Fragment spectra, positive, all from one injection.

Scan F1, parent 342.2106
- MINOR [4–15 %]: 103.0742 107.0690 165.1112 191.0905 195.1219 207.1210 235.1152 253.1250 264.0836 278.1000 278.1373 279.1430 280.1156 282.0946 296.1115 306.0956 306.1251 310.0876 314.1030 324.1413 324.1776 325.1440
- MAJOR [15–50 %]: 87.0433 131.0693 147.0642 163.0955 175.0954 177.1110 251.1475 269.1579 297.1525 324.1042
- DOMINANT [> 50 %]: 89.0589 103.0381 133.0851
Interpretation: [M+NH4]+ of C14H28O8; a weak lead is CCOC(=O)COCCOCCOCCOCCOCCO or something close to it. RT 2.7 min.
Chance of each structure for C14H28O8 [M+NH4]+: CCOC(=O)COCCOCCOCCOCCOCCO, p=0.42; none of these, p=0.58
Assigned peaks: 87.0433: C4H7O2+; 89.0589: C4H9O2+; 103.0381: C4H7O3+; 103.0742: C5H11O2+; 107.0690: C4H11O3+; 131.0693: C6H11O3+; 133.0851: C6H13O3+; 147.0642: C6H11O4+; 163.0955: C7H15O4+; 165.1112: C7H17O4+; 175.0954: C8H15O4+; 177.1110: C8H17O4+; 195.1219: C8H19O5+; 207.1210: C9H19O5+; 251.1475: C11H23O6+ loss of C3H9NO2; 269.1579: C11H25O7+ loss of C3H7NO; 279.1430: C12H23O7+ loss of C2H9NO; 297.1525: C12H25O8+ loss of C2H7N

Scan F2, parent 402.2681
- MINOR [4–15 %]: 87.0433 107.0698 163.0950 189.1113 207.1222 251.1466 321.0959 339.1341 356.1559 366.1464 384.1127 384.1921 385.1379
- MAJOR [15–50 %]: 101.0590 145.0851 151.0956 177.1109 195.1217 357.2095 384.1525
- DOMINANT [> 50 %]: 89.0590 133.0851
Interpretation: Likely formula C17H36O9 ([M+NH4]+, ion C17H40NO9+). RT 2.7 min.
Assigned peaks: 87.0433: C4H7O2+; 89.0590: C4H9O2+; 101.0590: C5H9O2+; 107.0698: C4H11O3+; 133.0851: C6H13O3+; 145.0851: C7H13O3+; 151.0956: C6H15O4+; 163.0950: C7H15O4+; 177.1109: C8H17O4+; 189.1113: C9H17O4+; 195.1217: C8H19O5+; 207.1222: C9H19O5+; 357.2095: C15H33O9+ loss of C2H7N

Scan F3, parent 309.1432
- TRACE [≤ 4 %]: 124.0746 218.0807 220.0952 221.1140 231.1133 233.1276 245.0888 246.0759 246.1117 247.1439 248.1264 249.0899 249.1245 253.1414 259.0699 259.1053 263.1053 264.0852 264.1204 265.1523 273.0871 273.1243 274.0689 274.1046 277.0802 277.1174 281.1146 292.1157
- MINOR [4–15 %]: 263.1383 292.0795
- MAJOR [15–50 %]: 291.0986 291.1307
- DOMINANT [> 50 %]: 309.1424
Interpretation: Ion formula C15H21N2O5+; adduct and structure open. RT 2.6 min.

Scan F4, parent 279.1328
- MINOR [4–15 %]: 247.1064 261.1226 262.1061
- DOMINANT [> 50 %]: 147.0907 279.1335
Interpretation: [M+H]+ of C14H18N2O4, probably alpha-ribazole, Cc1cc2ncn(C3OC(CO)C(O)C3O)c2cc1C. RT 2.8 min.
Chance of each structure for C14H18N2O4 [M+H]+: alpha-ribazole, Cc1cc2ncn(C3OC(CO)C(O)C3O)c2cc1C, p=0.81; none of these, p=0.19
Assigned peaks: 147.0907: C9H11N2+ (*n1cnc2cc(C)c(C)cc21); 247.1064: C13H15N2O3+ loss of CH4O; 261.1226: C14H17N2O3+ loss of H2O; 262.1061: C14H16NO4+ loss of NH3; 279.1335: precursor

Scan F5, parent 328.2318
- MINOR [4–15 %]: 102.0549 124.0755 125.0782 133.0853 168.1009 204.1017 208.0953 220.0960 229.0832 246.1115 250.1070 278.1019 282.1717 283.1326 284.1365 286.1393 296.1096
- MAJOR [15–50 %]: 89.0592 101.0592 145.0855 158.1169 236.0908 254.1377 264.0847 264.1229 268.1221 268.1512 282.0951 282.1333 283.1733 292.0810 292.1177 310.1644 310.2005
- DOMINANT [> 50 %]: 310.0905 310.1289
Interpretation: Tentative composition C14H34NO7+. A better scan would help confirm this. RT 2.5 min.

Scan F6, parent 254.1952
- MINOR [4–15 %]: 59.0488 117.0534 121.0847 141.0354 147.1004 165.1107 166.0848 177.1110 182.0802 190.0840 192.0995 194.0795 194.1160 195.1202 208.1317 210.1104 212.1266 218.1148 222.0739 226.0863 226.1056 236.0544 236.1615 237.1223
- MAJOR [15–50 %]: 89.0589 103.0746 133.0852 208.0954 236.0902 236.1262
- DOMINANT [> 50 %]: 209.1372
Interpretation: Likely formula C11H24O5 ([M+NH4]+, ion C11H28NO5+). RT 2.5 min.
Chance of each structure for C11H24O5 [M+NH4]+: 1-[2-[2-(2-ethoxyethoxy)ethoxy]ethoxy]-2-methoxyethane, CCOCCOCCOCCOCCOC, p=0.15; none of these, p=0.85
Assigned peaks: 59.0488: C3H7O+; 89.0589: C4H9O2+; 103.0746: C5H11O2+; 117.0534: C5H9O3+; 121.0847: C5H13O3+; 133.0852: C6H13O3+; 165.1107: C7H17O4+ loss of C4H11NO; 177.1110: C8H17O4+ loss of C3H11NO; 209.1372: C9H21O5+ loss of C2H7N

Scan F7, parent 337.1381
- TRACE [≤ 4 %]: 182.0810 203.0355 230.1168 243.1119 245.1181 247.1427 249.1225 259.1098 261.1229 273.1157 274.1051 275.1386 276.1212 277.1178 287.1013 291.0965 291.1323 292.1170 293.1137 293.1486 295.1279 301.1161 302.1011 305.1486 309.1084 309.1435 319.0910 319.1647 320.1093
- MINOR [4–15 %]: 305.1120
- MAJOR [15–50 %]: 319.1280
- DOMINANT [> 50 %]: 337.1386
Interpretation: Tentative composition C16H21N2O6+. RT 2.5 min.

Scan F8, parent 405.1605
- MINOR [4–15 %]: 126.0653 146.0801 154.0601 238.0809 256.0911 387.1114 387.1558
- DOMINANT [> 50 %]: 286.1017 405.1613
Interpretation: Candidate ion formulas, none certain: C15H25N4O9+, score 0.45. Small ions: 154.0601 C6H8N3O2+. RT 2.6 min.

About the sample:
Source given for the study: environmental samples
Instrument: LTQ Orbitrap Elite
Study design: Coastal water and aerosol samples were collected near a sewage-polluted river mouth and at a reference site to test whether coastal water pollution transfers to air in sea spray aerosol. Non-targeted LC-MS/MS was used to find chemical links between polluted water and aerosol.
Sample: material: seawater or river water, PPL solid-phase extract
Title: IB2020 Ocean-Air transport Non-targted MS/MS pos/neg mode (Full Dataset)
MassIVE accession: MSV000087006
